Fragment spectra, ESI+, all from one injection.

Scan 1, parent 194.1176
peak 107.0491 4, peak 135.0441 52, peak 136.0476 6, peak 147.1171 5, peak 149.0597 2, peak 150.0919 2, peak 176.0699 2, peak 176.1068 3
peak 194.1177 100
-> By mass alone: 147.1171 C11H15+. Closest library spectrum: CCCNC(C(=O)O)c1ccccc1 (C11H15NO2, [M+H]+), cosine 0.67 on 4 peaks; too weak to name it. Elutes at 2.0 min.

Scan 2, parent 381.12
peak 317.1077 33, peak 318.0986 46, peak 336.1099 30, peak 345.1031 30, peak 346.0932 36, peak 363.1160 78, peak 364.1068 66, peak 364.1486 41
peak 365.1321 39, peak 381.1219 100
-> Reads as metal adduct ion. Elutes at 2.0 min.

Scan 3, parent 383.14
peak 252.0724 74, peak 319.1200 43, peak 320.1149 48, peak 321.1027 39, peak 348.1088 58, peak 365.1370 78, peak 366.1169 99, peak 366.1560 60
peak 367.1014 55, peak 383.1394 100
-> Not annotated. Elutes at 2.0 min.

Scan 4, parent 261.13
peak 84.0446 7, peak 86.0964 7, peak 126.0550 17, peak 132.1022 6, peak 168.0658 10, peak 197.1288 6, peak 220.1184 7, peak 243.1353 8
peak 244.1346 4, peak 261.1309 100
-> Not annotated. Elutes at 2.1 min.

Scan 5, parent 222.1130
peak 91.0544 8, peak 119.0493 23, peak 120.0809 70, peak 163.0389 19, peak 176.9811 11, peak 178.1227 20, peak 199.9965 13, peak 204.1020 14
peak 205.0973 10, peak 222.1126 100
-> By mass alone: 120.0809 C8H10N+, 91.0544 C7H7+. Commonly read as 120.0809 (phenylalanine immonium), though other structures fit. Elutes at 2.0 min.

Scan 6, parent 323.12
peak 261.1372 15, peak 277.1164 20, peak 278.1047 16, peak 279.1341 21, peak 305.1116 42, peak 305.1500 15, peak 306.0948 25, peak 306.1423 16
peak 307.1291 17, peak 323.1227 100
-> No annotation. Elutes at 2.0 min.

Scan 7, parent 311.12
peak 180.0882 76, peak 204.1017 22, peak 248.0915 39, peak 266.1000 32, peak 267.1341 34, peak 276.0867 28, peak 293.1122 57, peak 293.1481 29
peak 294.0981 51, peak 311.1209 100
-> No confident match or formula. Elutes at 2.1 min.

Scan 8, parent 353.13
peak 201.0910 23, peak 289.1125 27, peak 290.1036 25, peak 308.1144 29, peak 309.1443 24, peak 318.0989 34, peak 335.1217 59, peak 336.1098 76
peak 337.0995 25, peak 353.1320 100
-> Not annotated. Elutes at 2.0 min.

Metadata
Source given for the study: environmental samples
Acquired on: Q Exactive
Preparation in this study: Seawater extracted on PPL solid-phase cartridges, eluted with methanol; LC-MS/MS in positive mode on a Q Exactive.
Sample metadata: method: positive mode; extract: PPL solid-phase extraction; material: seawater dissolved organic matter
Title: Marine DOM Hawaii K-Bay Survey
Keywords: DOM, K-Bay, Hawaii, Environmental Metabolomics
